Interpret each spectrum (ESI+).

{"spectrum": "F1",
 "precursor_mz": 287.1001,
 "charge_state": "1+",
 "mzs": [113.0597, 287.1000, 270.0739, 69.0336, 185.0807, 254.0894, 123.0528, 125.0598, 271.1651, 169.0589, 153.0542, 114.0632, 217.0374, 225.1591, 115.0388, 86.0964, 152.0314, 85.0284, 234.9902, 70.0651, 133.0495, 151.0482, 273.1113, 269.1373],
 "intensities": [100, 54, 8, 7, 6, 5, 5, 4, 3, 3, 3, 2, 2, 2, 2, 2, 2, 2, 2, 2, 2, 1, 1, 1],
 "annotation": ["C6H9O2+ loss of C7H7N2NaO2", "precursor", "C13H13NNaO4+ loss of NH3", "C4H5O+", "C9H13O4+ loss of C4H3N2Na", "", "C4H8N2NaO+ loss of C9H8O3", "", "", "", "", "", "", "", "", "", "", "", "", "", "", "", "", ""]}
Result: C13H16N2NaO4+; most likely C13H16N2O4 as [M+Na]+. No structure assigned. Eluted at 1.7 min.
Possible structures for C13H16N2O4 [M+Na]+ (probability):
- 2-(2-methylprop-2-enoyloxy)ethyl 3,5-diaminobenzoate, C=C(C)C(=O)OCCOC(=O)c1cc(N)cc(N)c1: 11%
- not listed: 89%

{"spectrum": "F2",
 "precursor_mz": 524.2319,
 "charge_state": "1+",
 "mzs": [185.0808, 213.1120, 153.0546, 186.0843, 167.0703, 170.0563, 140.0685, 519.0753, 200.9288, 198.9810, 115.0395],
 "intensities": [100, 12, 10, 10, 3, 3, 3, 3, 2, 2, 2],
 "annotation": ["C9H13O4+", "C11H17O4+", "C8H9O3+", "", "", "", "", "", "", "", ""]}
Result: C22H38NO13+; most likely C22H34O13 as [M+NH4]+. No structure assigned. A better scan would help confirm this. Eluted at 1.9 min.

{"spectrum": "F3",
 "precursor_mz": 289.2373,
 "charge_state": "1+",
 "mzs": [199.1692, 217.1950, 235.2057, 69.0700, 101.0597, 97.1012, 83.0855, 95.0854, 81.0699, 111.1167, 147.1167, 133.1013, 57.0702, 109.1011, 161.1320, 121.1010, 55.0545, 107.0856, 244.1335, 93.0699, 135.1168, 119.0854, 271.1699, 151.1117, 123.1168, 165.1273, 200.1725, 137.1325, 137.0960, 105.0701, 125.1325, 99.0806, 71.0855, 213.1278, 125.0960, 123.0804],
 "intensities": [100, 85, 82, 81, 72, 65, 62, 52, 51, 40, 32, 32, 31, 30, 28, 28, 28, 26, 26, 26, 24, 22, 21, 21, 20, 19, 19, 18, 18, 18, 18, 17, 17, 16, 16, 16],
 "annotation": ["C12H23O2+ loss of C4H10O2", "C16H25+ loss of H8O4", "C16H27O+ loss of 3 H2O", "C5H9+", "C5H9O2+ loss of C11H24O2", "C7H13+ loss of C9H20O4", "C6H11+", "C7H11+ loss of C9H22O4", "C6H9+", "C8H15+ loss of C8H18O4", "C11H15+ loss of C5H18O4", "C10H13+ loss of C6H20O4", "C4H9+", "C8H13+ loss of C8H20O4", "", "C9H13+ loss of C7H20O4", "C4H7+", "C8H11+ loss of C8H22O4", "", "C7H9+ loss of C9H24O4", "C10H15+ loss of C6H18O4", "C9H11+ loss of C7H22O4", "", "C10H15O+ loss of C6H18O3", "C9H15+ loss of C7H18O4", "", "", "C10H17+ loss of C6H16O4", "C9H13O+ loss of C7H20O3", "C8H9+ loss of C8H24O4", "C9H17+ loss of C7H16O4", "C6H11O+ loss of C10H22O3", "C5H11+", "", "C8H13O+ loss of C8H20O3", "C8H11O+ loss of C8H22O3"]}
Result: C16H33O4+; most likely C16H32O4 as [M+H]+. No structure assigned. Class: Fatty Acyls. Eluted at 4.9 min.
Possible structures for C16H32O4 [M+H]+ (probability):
- 10,16-dihydroxyhexadecanoic acid, O=C(O)CCCCCCCCC(O)CCCCCCO: 13%
- 9,16-dihydroxy-palmitic acid, O=C(O)CCCCCCCC(O)CCCCCCCO: 5%
- 11,16-dihydroxyhexadecanoic acid, O=C(O)CCCCCCCCCC(O)CCCCCO: 3%
- not listed: 79%

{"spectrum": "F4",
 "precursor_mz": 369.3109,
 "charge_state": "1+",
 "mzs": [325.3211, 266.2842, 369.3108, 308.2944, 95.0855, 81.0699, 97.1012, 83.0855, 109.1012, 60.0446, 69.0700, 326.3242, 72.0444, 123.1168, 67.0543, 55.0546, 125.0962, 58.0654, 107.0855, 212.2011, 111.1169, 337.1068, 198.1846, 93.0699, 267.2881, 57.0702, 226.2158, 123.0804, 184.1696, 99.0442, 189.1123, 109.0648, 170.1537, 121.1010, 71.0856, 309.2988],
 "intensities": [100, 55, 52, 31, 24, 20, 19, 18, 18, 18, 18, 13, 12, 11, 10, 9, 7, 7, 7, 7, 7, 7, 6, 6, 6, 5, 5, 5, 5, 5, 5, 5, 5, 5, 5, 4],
 "annotation": ["C20H41N2O+ loss of CO2", "C18H36N+ loss of C3H5NO3", "precursor", "C20H38NO+ loss of CH3NO2", "C7H11+", "C6H9+", "C7H13+", "C6H11+", "C8H13+", "C2H6NO+", "C5H9+", "", "C3H6NO+", "C9H15+", "C5H7+", "C4H7+", "C8H13O+", "C3H8N+", "C8H11+", "C13H26NO+ loss of C8H15NO2", "C8H15+", "", "C12H24NO+ loss of C9H17NO2", "C7H9+", "", "C4H9+", "C14H28NO+ loss of C7H13NO2", "C8H11O+", "C11H22NO+ loss of C10H19NO2", "C5H7O2+", "", "C7H9O+", "C10H20NO+ loss of C11H21NO2", "C9H13+", "C5H11+", ""]}
Result: Ion formula probably C21H41N2O3+. Eluted at 5.0 min.

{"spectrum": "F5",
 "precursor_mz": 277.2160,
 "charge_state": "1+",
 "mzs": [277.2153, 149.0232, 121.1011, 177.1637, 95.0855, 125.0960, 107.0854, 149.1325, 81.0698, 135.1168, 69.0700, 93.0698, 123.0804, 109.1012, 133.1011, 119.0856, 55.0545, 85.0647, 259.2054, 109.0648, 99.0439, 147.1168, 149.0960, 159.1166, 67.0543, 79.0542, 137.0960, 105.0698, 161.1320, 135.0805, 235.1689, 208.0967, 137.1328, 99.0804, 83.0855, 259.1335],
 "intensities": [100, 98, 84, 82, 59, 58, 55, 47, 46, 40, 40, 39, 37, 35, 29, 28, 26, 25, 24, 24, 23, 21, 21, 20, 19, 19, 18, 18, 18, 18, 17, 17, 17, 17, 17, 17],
 "annotation": ["precursor", "", "C9H13+ loss of C9H16O2", "C13H21+ loss of C5H8O2", "C7H11+ loss of C11H18O2", "C8H13O+ loss of C10H16O", "C8H11+ loss of C10H18O2", "C11H17+ loss of C7H12O2", "C6H9+ loss of C12H20O2", "C10H15+ loss of C8H14O2", "C5H9+", "C7H9+ loss of C11H20O2", "C8H11O+ loss of C10H18O", "C8H13+ loss of C10H16O2", "C10H13+ loss of C8H16O2", "C9H11+ loss of C9H18O2", "C4H7+", "C5H9O+ loss of C13H20O", "C18H27O+ loss of H2O", "C7H9O+ loss of C11H20O", "C5H7O2+ loss of C13H22", "C11H15+ loss of C7H14O2", "C10H13O+ loss of C8H16O", "C12H15+ loss of C6H14O2", "C5H7+", "C6H7+ loss of C12H22O2", "C9H13O+ loss of C9H16O", "C8H9+ loss of C10H20O2", "C12H17+ loss of C6H12O2", "C9H11O+ loss of C9H18O", "C15H23O2+ loss of C3H6", "", "C10H17+ loss of C8H12O2", "C6H11O+ loss of C12H18O", "C6H11+ loss of C12H18O2", ""]}
Result: Composition C18H29O2+; not identified further. Eluted at 5.4 min.

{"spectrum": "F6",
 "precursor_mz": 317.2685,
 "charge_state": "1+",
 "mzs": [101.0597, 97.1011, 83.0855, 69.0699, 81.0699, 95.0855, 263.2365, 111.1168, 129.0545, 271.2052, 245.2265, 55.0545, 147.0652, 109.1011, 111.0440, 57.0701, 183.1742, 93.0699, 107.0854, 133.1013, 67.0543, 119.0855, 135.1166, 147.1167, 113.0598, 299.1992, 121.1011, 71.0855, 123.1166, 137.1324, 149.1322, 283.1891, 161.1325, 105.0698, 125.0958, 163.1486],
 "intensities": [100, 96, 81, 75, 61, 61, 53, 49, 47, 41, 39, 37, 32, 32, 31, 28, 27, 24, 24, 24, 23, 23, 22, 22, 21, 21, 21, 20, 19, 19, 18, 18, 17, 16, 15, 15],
 "annotation": ["C5H9O2+", "C7H13+", "C6H11+", "C5H9+", "C6H9+", "C7H11+", "C18H31O+ loss of 3 H2O", "C8H15+", "C6H9O3+ loss of C12H28O", "", "C18H29+ loss of H8O4", "C4H7+", "C6H11O4+ loss of C12H26", "C8H13+", "C6H7O2+", "C4H9+", "C12H23O+ loss of C6H14O3", "C7H9+", "C8H11+", "C10H13+ loss of C8H24O4", "C5H7+", "C9H11+ loss of C9H26O4", "C10H15+ loss of C8H22O4", "C11H15+ loss of C7H22O4", "C6H9O2+", "", "C9H13+ loss of C9H24O4", "C5H11+", "C9H15+ loss of C9H22O4", "C10H17+ loss of C8H20O4", "C11H17+ loss of C7H20O4", "", "C12H17+ loss of C6H20O4", "C8H9+", "C8H13O+ loss of C10H24O3", "C12H19+ loss of C6H18O4"]}
Result: [M+H]+ of C18H36O4; probably 9,10-Dihydroxystearic acid, CCCCCCCCC(O)C(O)CCCCCCCC(=O)O or a near isomer. Eluted at 5.6 min.

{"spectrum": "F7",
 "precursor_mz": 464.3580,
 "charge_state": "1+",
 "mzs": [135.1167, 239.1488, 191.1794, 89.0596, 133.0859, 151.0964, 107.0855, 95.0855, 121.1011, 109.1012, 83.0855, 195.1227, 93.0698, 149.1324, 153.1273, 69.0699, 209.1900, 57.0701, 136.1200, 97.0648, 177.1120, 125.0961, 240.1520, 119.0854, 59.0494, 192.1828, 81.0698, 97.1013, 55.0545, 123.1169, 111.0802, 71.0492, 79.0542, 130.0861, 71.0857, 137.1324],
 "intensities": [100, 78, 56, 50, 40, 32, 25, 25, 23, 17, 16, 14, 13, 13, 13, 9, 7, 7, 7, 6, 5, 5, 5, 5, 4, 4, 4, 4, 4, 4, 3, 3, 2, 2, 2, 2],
 "annotation": ["C10H15+", "C10H23O6+", "C14H23+", "", "", "C6H15O4+", "C8H11+", "C7H11+", "C9H13+", "C8H13+", "C6H11+", "C8H19O5+", "C7H9+", "C11H17+", "C10H17O+", "C5H9+", "C14H25O+", "C4H9+", "", "C6H9O+", "", "C8H13O+", "", "C9H11+", "C3H7O+", "", "C6H9+", "", "", "", "", "", "", "", "", ""]}
Result: Ion formula probably C24H50NO7+. Another ion of the same compound would help confirm this. Eluted at 5.8 min.

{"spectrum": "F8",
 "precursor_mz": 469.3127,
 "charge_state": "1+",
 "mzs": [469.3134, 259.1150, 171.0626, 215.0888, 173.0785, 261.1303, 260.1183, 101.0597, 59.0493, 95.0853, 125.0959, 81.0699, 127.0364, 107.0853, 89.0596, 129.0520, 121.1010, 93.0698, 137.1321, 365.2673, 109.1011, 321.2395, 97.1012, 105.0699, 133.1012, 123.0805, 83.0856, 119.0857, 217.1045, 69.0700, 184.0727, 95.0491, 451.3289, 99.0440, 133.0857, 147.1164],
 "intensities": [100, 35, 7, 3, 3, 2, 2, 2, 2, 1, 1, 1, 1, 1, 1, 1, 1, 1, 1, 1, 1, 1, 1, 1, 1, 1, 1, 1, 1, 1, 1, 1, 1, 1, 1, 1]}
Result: Candidate ion formulas, none certain: C24H46NaO7+ 0.10. Eluted at 5.8 min.

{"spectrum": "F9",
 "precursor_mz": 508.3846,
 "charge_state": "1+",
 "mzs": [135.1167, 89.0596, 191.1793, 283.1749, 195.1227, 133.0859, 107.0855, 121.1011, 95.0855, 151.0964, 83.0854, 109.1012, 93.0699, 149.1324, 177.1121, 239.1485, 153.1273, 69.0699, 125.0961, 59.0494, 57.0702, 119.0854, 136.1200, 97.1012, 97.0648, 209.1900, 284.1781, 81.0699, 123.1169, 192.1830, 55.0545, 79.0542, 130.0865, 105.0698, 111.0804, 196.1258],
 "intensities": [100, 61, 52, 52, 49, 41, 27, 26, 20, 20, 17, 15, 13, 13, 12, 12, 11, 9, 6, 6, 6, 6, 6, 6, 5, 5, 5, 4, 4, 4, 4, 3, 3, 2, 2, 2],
 "annotation": ["C10H15+", "C4H9O2+", "C14H23+", "C12H27O7+", "C8H19O5+", "C6H13O3+", "C8H11+", "C9H13+", "C7H11+", "C6H15O4+", "C6H11+", "C8H13+", "C7H9+", "C11H17+", "C8H17O4+", "C10H23O6+", "C10H17O+", "C5H9+", "C8H13O+", "C3H7O+", "C4H9+", "C9H11+", "", "C7H13+", "C6H9O+", "C14H25O+", "", "C6H9+", "C9H15+", "", "", "", "", "", "", ""]}
Result: C26H54NO8+; most likely C26H50O8 as [M+NH4]+. No structure assigned. Eluted at 5.9 min.

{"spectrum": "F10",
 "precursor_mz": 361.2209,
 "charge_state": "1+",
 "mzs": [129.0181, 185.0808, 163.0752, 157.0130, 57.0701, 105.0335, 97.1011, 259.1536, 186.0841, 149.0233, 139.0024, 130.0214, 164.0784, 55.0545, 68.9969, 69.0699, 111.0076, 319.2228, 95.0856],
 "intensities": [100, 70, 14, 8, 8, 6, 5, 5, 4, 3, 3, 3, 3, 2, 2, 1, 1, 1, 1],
 "annotation": ["C5H5O4+", "C9H13O4+ loss of C9H20O3", "C10H11O2+ loss of C8H22O5", "C6H5O5+", "C4H9+ from *CCCC", "C7H5O+", "C7H13+", "C13H23O5+ loss of C5H10O2", "", "", "", "", "", "", "", "", "", "", ""]}
Result: Likely Tributyl citrate, CCCCOC(=O)CC(O)(CC(=O)OCCCC)C(=O)OCCCC (C18H32O7, [M+H]+). Class: Carboxylic acids and derivatives. Eluted at 7.0 min.
Possible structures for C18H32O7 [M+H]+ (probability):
- Tributyl citrate, CCCCOC(=O)CC(O)(CC(=O)OCCCC)C(=O)OCCCC: 80%
- tris(2-methylpropyl) 2-hydroxypropane-1,2,3-tricarboxylate, CC(C)COC(=O)CC(O)(CC(=O)OCC(C)C)C(=O)OCC(C)C: 5%
- not listed: 15%

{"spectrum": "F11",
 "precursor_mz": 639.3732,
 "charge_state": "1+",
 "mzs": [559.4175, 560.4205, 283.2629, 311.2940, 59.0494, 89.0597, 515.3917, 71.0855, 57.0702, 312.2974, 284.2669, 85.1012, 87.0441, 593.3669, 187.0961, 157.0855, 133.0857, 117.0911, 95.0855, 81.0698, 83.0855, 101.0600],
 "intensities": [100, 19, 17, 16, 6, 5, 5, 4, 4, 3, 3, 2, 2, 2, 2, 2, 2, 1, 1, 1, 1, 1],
 "annotation": ["C29H60NaO8+ loss of SO3", "", "C18H35O2+", "C20H39O2+", "C3H7O+", "C4H9O2+", "C27H56NaO7+ loss of C2H4O4S", "C5H11+", "", "", "", "", "", "", "", "", "", "", "", "", "", ""]}
Result: Ion formula probably C29H60NaO11S+. Eluted at 8.4 min.
Possible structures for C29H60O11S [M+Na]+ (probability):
- CCCCCCCCCCCCCCCOCCOCCOCCOCCOCCOCCOCCOS(=O)(=O)O (in silico): 14%
- CCCCCCCCCCCCCCCCOCCOCCOCCOCCOCCOCC(O)COS(=O)(=O)O (in silico): 3%
- not listed: 83%

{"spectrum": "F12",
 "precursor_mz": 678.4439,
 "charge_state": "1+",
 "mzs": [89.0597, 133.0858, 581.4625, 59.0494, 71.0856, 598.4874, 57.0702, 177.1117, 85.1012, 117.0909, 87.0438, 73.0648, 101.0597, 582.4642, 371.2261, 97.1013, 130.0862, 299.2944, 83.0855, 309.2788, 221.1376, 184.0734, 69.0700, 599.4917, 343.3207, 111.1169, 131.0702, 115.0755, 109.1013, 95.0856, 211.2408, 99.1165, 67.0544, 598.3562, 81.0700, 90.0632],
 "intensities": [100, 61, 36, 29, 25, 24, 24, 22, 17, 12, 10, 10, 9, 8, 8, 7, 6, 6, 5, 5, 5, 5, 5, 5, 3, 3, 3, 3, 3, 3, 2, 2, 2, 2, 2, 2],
 "annotation": ["C4H9O2+", "C6H13O3+", "C31H65O9+ loss of H3NO3S", "C3H7O+", "C5H11+", "", "C4H9+", "C8H17O4+", "C6H13+", "C6H13O2+", "C4H7O2+", "C4H9O+", "C5H9O2+", "", "C20H35O4S+", "C7H13+", "", "C19H39O2+", "C6H11+", "C20H37O2+", "C10H21O5+", "", "C5H9+", "", "", "", "", "", "", "", "", "", "", "", "", ""]}
Result: C31H68NO12S+; most likely C31H64O12S as [M+NH4]+. No structure assigned. Eluted at 8.4 min.
Possible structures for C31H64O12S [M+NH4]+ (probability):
- CCCCCCCCCCCCCCCOCCOCCOCCOCCOCCOCCOCCOCCOS(=O)(=O)O (in silico): 15%
- not listed: 85%

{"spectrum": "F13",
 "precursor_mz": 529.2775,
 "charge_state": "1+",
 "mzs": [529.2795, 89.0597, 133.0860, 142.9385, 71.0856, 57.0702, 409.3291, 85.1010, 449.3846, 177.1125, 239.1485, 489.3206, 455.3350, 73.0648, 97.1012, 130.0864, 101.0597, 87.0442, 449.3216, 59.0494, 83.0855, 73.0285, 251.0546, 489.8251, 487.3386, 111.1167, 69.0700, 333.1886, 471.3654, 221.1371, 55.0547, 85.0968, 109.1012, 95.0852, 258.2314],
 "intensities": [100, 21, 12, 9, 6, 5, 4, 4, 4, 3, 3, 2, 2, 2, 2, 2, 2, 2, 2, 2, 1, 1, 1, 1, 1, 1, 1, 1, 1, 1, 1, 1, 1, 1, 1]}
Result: Low-mass fragments fit 133.0860 C6H13O3+, 130.0864 C6H12NO2+, 101.0597 C5H9O2+, 97.1012 C7H13+, 89.0597 C4H9O2+, 87.0442 C4H7O2+, 85.1010 C6H13+, 73.0648 C4H9O+, 71.0856 C5H11+, 59.0494 C3H7O+, 57.0702 C4H9+. Commonly read as 133.0860 (polyethylene glycol unit), 89.0597 (polyethylene glycol unit), though other structures fit. Eluted at 8.4 min.

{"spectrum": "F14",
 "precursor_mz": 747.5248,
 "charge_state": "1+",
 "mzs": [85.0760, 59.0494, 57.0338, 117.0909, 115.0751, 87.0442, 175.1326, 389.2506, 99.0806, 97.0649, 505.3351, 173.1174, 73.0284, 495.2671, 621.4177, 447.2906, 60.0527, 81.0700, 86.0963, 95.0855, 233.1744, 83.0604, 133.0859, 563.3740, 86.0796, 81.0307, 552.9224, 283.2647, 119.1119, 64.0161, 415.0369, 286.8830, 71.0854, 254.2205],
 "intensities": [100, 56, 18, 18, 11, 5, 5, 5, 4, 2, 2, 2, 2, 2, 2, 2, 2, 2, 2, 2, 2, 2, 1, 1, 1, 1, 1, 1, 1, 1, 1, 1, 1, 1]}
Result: Low-mass fragments fit 117.0909 C6H13O2+, 115.0751 C6H11O2+, 87.0442 C4H7O2+, 85.0760 C4H9N2+, 59.0494 C3H7O+, 57.0338 C3H5O+. Eluted at 11.3 min.

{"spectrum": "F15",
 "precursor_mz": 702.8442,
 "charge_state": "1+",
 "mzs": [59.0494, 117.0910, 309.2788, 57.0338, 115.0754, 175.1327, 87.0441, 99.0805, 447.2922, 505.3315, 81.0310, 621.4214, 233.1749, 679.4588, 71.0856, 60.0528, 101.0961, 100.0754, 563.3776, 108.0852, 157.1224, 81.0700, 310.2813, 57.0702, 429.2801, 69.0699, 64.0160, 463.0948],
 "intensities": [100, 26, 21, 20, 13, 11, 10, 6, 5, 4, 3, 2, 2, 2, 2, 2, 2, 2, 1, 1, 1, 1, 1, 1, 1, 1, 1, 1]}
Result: Low-mass fragments fit 117.0910 C6H13O2+, 115.0754 C6H11O2+, 99.0805 C6H11O+, 87.0441 C4H7O2+, 59.0494 C3H7O+, 57.0338 C3H5O+. Eluted at 11.9 min.

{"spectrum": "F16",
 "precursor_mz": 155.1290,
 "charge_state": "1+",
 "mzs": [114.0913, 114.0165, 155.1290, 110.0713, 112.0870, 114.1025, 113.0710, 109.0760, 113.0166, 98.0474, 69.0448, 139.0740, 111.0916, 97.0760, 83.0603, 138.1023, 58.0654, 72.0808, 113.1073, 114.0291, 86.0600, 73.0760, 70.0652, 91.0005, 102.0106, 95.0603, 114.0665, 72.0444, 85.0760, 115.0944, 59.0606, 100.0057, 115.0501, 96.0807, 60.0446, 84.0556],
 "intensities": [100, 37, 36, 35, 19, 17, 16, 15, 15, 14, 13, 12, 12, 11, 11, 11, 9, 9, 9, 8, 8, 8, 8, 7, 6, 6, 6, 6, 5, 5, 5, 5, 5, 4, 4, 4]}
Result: Composition C7H15N4+; not identified further. Eluted at 12.0 min.

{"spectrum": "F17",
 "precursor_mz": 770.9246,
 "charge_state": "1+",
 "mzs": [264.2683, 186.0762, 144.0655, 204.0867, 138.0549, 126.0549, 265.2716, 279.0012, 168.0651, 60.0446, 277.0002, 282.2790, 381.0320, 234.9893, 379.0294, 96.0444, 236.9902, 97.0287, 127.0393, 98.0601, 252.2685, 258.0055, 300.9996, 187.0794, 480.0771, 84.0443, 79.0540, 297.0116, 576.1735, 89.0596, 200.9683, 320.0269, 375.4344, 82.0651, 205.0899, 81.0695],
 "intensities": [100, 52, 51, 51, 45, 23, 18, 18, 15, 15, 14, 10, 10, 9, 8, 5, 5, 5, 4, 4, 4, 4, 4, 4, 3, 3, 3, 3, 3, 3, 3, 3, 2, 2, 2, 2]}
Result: Low-mass fragments fit 168.0651 C8H10NO3+, 144.0655 C6H10NO3+, 138.0549 C7H8NO2+, 126.0549 C6H8NO2+, 96.0444 C5H6NO+, 60.0446 C2H6NO+. Eluted at 12.2 min.

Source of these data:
Source given for the study: built environment
Mass spectrometer: Q Exactive
Study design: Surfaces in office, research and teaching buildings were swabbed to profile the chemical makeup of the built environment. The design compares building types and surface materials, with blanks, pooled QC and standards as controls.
Surface location: floor_office
Setting: research building
Extract: 50% ethanol
Method: C18 positive ESI Q Exactive Plus
Material: linoleum surface swab
Title: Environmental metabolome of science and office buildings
Keywords: built environment
